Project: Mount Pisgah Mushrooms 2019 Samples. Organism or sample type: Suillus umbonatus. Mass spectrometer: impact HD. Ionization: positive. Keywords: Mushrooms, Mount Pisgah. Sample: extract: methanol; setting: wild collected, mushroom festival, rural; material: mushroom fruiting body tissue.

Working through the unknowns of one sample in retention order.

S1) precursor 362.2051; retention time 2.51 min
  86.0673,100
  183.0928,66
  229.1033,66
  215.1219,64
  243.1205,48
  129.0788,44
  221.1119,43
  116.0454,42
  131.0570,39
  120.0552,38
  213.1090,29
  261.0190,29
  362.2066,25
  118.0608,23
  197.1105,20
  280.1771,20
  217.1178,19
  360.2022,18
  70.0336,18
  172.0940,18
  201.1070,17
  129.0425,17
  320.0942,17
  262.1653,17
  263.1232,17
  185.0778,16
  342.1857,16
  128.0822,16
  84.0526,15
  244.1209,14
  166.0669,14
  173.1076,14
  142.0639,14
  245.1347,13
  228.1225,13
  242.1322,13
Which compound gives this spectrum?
By mass alone: 120.0552 C6H6N3+.

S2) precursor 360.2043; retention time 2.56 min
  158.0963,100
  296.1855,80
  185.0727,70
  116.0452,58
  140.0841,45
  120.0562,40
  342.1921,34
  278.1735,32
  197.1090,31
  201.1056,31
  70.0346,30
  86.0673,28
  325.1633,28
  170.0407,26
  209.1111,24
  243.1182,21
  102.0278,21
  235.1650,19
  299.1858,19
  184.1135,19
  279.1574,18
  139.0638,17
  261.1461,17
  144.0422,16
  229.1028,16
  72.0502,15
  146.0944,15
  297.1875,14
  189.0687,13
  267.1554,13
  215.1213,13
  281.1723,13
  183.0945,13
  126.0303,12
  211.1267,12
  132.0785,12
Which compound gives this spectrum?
Neutral losses: H2O to 342.1921. By mass alone: 158.0963 C11H12N+. Candidate ion formulas, none certain: C16H31N3O4P+ (score 0.12, explains 57%).

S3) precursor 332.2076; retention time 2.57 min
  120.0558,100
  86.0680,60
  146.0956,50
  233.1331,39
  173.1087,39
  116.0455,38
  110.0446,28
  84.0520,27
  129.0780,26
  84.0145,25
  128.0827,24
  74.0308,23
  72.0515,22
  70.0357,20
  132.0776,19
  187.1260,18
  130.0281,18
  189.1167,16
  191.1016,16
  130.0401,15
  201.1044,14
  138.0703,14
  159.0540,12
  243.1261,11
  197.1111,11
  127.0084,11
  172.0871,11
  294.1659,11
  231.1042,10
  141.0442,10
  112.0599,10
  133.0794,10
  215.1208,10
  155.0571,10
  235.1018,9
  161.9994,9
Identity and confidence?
By mass alone: 146.0956 C10H12N+, 141.0442 C9H5N2+.

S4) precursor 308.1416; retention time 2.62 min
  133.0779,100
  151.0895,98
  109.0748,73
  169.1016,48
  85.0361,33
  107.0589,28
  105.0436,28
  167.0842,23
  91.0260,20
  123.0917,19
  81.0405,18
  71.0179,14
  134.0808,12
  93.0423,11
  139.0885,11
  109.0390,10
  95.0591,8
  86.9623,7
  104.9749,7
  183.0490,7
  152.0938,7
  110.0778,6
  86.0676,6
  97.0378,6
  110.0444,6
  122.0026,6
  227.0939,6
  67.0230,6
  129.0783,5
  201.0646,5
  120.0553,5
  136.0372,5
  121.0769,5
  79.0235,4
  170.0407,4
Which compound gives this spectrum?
By mass alone: 169.1016 C13H13+, 123.0917 C7H11N2+, 109.0390 C5H5N2O+.

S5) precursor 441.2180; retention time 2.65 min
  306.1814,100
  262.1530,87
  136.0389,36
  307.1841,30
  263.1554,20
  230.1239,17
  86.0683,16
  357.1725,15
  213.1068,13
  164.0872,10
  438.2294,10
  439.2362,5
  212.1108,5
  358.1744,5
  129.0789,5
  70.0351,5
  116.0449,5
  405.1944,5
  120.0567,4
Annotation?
Candidate ion formulas, none certain: C20H33N4O5S+ (score 0.18, explains 80%).

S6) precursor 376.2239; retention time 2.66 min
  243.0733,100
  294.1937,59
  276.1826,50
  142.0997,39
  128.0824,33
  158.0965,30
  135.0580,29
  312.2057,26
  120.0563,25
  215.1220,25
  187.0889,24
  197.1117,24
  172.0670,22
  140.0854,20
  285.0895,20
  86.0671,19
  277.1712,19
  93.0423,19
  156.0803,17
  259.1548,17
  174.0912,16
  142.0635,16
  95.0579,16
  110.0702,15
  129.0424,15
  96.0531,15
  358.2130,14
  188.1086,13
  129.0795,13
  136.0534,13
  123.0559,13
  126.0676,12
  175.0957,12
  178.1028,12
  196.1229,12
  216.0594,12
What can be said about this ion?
Tentative composition C20H30N3O4+.

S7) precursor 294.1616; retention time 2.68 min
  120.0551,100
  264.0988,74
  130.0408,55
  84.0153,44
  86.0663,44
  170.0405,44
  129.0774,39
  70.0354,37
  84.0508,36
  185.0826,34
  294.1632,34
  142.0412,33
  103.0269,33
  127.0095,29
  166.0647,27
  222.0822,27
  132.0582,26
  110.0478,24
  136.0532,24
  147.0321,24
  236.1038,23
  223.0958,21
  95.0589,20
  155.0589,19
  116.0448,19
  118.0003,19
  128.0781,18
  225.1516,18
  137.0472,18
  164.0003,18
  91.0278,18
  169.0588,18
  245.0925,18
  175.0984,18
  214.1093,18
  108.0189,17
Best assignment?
By mass alone: 120.0551 C6H6N3+, 108.0189 C4H2N3O+.

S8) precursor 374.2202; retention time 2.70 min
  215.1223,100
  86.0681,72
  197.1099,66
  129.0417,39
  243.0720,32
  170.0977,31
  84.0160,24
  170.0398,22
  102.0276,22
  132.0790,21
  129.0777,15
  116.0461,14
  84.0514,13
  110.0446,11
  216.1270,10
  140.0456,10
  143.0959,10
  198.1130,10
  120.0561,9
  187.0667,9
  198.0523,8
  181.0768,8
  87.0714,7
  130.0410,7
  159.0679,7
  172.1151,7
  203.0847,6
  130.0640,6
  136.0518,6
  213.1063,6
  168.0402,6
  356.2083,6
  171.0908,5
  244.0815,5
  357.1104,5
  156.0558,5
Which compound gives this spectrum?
By mass alone: 171.0908 C11H11N2+, 168.0402 C6H6N3O3+.

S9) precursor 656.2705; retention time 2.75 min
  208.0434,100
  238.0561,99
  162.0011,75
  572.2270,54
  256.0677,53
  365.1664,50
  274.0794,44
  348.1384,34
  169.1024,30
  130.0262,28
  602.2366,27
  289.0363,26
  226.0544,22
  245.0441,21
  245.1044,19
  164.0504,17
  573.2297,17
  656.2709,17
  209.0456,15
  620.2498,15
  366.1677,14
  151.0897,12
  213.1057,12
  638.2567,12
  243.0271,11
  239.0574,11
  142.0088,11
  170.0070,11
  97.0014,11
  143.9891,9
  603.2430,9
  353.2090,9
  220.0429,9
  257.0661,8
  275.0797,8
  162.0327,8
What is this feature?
Neutral losses: H2O to 638.2567, 2 H2O to 620.2498, 3 H2O to 602.2366.

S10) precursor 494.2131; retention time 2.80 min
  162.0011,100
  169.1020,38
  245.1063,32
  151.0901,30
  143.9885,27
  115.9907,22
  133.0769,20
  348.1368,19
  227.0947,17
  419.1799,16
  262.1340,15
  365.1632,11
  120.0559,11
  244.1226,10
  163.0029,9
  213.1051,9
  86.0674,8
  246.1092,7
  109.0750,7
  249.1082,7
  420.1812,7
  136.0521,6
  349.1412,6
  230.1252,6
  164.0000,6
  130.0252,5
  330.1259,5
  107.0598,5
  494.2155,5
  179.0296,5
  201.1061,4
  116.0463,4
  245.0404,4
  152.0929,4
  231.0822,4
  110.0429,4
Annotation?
Neutral losses: C2H5NO2 to 419.1799. By mass alone: 169.1020 C13H13+.

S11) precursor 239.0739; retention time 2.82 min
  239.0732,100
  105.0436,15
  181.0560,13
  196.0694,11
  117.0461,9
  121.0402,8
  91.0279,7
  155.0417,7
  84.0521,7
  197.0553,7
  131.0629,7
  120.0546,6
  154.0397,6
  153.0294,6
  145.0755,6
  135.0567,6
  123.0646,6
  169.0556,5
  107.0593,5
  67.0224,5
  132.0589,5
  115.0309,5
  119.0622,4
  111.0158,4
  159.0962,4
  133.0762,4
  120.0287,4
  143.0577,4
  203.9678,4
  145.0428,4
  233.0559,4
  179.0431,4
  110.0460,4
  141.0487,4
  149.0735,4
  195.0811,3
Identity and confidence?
No confident match or formula.

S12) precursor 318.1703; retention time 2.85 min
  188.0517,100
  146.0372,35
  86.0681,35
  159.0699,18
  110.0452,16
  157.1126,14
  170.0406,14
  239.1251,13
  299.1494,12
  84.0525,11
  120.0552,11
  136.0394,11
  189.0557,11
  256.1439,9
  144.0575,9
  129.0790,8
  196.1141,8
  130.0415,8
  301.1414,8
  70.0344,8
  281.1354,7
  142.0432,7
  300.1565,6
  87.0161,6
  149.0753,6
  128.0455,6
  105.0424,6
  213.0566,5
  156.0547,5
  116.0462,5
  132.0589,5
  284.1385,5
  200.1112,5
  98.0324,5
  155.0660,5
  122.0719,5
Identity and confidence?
Tentative composition C18H24NO4+. A better scan would help confirm this. Some main peaks are unassigned, so the spectrum may be mixed.

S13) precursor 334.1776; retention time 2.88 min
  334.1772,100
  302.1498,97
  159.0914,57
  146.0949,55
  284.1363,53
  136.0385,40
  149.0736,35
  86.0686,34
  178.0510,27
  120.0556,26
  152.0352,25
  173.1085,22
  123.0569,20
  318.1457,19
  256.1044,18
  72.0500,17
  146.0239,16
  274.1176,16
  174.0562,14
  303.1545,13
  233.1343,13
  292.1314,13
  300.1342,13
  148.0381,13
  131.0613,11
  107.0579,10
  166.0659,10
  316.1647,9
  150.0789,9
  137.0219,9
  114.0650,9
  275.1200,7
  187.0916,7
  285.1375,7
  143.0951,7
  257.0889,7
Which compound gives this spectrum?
Neutral losses: CH4O to 302.1498. By mass alone: 166.0659 C12H8N+, 159.0914 C10H11N2+, 120.0556 C6H6N3+. Possible markers: 159.0914 (tryptophan immonium).

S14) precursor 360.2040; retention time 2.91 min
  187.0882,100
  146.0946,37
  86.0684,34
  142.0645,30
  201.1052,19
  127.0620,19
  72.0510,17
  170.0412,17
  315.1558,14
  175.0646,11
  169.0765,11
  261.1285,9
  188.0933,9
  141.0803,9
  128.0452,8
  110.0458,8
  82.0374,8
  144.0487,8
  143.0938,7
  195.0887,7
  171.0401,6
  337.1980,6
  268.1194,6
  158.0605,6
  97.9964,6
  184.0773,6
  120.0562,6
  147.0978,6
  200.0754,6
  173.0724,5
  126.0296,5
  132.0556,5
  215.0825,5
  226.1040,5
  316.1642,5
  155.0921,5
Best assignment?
By mass alone: 155.0921 C6H11N4O+, 142.0645 C10H8N+.

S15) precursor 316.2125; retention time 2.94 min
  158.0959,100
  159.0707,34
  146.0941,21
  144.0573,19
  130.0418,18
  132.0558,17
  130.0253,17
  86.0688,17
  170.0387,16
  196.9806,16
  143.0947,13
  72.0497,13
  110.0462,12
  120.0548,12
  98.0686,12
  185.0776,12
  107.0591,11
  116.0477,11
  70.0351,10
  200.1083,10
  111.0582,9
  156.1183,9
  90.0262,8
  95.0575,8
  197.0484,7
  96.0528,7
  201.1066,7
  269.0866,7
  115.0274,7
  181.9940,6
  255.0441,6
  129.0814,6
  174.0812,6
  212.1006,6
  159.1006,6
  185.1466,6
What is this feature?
By mass alone: 120.0548 C6H6N3+.

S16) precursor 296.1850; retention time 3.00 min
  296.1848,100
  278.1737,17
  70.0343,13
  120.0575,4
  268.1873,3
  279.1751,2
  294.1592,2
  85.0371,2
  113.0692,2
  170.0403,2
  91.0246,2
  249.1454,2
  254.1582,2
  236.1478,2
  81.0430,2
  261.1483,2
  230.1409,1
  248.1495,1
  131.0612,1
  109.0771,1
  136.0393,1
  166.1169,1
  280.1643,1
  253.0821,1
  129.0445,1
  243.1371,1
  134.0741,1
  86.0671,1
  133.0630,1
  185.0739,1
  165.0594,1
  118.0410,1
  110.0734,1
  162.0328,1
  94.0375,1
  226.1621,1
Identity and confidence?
Neutral losses: H2O to 278.1737. By mass alone: 129.0445 C8H5N2+.
